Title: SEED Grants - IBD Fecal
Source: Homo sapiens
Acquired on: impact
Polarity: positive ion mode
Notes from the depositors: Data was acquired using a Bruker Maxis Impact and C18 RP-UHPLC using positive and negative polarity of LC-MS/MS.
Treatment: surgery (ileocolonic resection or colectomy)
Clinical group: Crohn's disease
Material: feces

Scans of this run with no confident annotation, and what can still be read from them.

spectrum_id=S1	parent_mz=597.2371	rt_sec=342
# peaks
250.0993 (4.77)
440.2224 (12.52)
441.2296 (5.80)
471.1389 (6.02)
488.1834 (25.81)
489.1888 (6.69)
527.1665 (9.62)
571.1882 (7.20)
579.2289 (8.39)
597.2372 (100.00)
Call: [M+Na]+ of C33H35FN2O6; probably ortho-Hydroxyatorvastatin, CC(C)c1c(C(=O)Nc2ccccc2O)c(-c2ccccc2)c(-c2ccc(F)cc2)n1CCC(O)CC(O)CC(=O)O or a near isomer.
Annotated peaks: 527.1665 = C28H25FN2NaO6+ loss of C5H10; 579.2289 = C33H33FN2NaO5+ loss of H2O; 597.2372 = C33H35FN2NaO6+ precursor
Chance of each structure for C33H35FN2O6 [M+Na]+: ortho-Hydroxyatorvastatin, CC(C)c1c(C(=O)Nc2ccccc2O)c(-c2ccccc2)c(-c2ccc(F)cc2)n1CCC(O)CC(O)CC(=O)O (44%); para-Hydroxyatorvastatin, CC(C)c1c(C(=O)Nc2ccc(O)cc2)c(-c2ccccc2)c(-c2ccc(F)cc2)n1CCC(O)CC(O)CC(=O)O (21%); CC(C)c1c(C(=O)Nc2cccc(O)c2)c(-c2ccccc2)c(-c2ccc(F)cc2)n1CCC(O)CC(O)CC(=O)O (4%); none of these (31%)

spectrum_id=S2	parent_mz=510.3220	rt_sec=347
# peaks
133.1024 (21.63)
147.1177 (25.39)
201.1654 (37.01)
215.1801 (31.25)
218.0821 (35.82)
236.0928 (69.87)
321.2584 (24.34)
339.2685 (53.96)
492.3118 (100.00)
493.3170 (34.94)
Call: Best ion formula, uncertain: C31H44NO5+.
Annotated peaks: 133.1024 = C10H13+; 147.1177 = C11H15+; 201.1654 = C15H21+; 215.1801 = C16H23+; 218.0821 = C12H12NO3+; 236.0928 = C12H14NO4+; 321.2584 = C24H33+; 339.2685 = C24H35O+; 492.3118 = C31H42NO4+ loss of H2O
Chance of each structure for C31H45NO6 [M+H-H2O]+: CC(CCC(=O)Nc1ccc(O)c(C(=O)O)c1)C1CCC2C3CCC4CC(O)CCC4(C)C3CC(O)C12C (in silico) (20%); none of these (80%)

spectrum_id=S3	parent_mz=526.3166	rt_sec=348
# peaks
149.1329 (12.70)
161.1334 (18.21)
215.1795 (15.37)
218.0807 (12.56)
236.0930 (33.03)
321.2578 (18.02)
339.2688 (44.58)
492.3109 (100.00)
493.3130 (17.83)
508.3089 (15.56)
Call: Best ion formula, uncertain: C31H44NO6+. This ion alone may not settle the call.
Annotated peaks: 149.1329 = C11H17+; 161.1334 = C12H17+; 215.1795 = C16H23+; 218.0807 = C12H12NO3+; 236.0930 = C12H14NO4+; 321.2578 = C24H33+; 339.2688 = C24H35O+; 508.3089 = C31H42NO5+ loss of H2O

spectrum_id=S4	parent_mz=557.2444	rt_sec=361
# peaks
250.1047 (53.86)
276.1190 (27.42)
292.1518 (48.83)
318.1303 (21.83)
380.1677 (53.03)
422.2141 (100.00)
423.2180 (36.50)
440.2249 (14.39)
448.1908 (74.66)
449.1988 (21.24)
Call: Tentatively O-Hydroxyatorvastatin lactone, CC(C)c1c(C(=O)Nc2ccccc2O)c(-c2ccccc2)c(-c2ccc(F)cc2)n1CCC1CC(O)CC(=O)O1 or a related isomer (C33H33FN2O5, [M+H]+). Likely class: Pyrroles.
Annotated peaks: 250.1047 = C17H13FN+; 276.1190 = C19H15FN+; 292.1518 = C20H19FN+
Chance of each structure for C33H33FN2O5 [M+H]+: O-Hydroxyatorvastatin lactone, CC(C)c1c(C(=O)Nc2ccccc2O)c(-c2ccccc2)c(-c2ccc(F)cc2)n1CCC1CC(O)CC(=O)O1 (14%); P-Hydroxyatorvastatin lactone, CC(C)c1c(C(=O)Nc2ccc(O)cc2)c(-c2ccccc2)c(-c2ccc(F)cc2)n1CCC1CC(O)CC(=O)O1 (9%); none of these (77%)

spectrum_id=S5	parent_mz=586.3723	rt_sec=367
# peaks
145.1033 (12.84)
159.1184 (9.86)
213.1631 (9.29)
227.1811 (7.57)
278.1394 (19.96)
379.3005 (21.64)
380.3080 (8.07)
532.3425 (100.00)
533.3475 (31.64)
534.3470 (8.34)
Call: Losses from the precursor: 3 H2O to 532.3425. Fragments with one fitting formula: 159.1184 C12H15+. Formula candidates: C34H52NO7+, score 0.10.

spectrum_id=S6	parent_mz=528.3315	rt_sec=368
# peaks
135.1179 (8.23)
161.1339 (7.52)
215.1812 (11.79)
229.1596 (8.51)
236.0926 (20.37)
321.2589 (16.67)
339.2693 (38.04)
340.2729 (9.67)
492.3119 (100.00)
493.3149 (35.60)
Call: C31H46NO6+; most likely C31H45NO6 as [M+H]+. No structure assigned. Likely class: Steroids and steroid derivatives. A better scan would help confirm this.
Annotated peaks: 135.1179 = C10H15+; 161.1339 = C12H17+; 215.1812 = C16H23+; 229.1596 = C16H21O+; 236.0926 = C12H14NO4+; 321.2589 = C24H33+; 339.2693 = C24H35O+; 492.3119 = C31H42NO4+ loss of 2 H2O
Chance of each structure for C31H45NO6 [M+H]+: CC(CCC(=O)Nc1ccc(O)c(C(=O)O)c1)C1CCC2C3C(O)CC4CC(O)CCC4(C)C3CCC12C (36%); none of these (64%)

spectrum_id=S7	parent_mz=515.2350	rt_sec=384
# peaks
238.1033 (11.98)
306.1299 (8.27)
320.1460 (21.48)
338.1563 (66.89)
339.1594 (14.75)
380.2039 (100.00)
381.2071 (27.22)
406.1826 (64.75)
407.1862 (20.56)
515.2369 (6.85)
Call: C31H32FN2O4+; most likely C31H31FN2O4 as [M+H]+. No structure assigned.
Annotated peaks: 238.1033 = C16H13FN+; 515.2369 = C31H32FN2O4+ precursor
Chance of each structure for C31H31FN2O4 [M+H]+: CC(C)c1c(C(=O)Nc2ccc(O)cc2)c(-c2ccccc2)c(-c2ccc(F)cc2)n1CCCCC(=O)O (in silico) (16%); none of these (84%)

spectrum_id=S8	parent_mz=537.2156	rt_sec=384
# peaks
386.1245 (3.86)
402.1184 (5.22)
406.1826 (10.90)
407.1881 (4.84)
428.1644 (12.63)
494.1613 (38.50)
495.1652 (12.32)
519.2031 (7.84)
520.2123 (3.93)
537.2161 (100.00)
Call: C31H31FN2NaO4+; most likely C31H31FN2O4 as [M+Na]+. No structure assigned. This ion alone may not settle the call.
Annotated peaks: 386.1245 = C24H17FNO3+; 402.1184 = C24H17FNO4+; 537.2161 = C31H31FN2NaO4+ precursor

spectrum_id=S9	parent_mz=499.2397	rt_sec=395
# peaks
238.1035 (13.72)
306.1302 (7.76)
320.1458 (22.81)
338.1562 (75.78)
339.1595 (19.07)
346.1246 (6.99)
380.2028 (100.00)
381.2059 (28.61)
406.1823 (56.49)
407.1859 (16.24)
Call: [M+H]+ of C31H31FN2O3, probably CC(C)c1c(C(=O)Nc2ccccc2)c(-c2ccccc2)c(-c2ccc(F)cc2)n1CCCCC(=O)O. Likely class: Pyrroles.
Annotated peaks: 238.1035 = C16H13FN+; 346.1246 = C22H17FNO2+
Chance of each structure for C31H31FN2O3 [M+H]+: CC(C)c1c(C(=O)Nc2ccccc2)c(-c2ccccc2)c(-c2ccc(F)cc2)n1CCCCC(=O)O (74%); none of these (26%)

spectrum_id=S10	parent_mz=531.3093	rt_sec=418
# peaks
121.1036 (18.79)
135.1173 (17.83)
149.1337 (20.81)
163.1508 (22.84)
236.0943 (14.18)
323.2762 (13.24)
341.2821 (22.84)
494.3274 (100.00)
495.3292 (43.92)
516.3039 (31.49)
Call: Best ion formula, uncertain: C26H47N2O7S+. A better scan would help confirm this. Some main peaks are unassigned, so the spectrum may be mixed.

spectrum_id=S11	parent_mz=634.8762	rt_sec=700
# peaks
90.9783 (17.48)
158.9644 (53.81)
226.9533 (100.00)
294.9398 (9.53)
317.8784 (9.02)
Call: Likely inorganic or metal-containing ion.

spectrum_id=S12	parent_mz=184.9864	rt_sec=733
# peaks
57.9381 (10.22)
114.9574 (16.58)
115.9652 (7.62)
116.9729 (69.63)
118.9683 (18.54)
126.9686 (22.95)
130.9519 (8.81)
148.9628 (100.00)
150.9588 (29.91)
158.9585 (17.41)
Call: Likely inorganic or metal-containing ion.

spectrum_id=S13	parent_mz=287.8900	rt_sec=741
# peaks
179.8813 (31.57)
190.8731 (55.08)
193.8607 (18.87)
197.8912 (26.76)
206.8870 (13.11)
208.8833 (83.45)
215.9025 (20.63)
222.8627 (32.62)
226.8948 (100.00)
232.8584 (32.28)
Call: Likely inorganic or metal-containing ion.

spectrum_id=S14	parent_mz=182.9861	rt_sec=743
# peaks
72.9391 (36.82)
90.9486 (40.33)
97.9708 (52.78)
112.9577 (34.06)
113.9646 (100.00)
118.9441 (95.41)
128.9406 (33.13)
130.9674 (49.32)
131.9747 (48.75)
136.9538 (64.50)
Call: Likely inorganic or metal-containing ion.
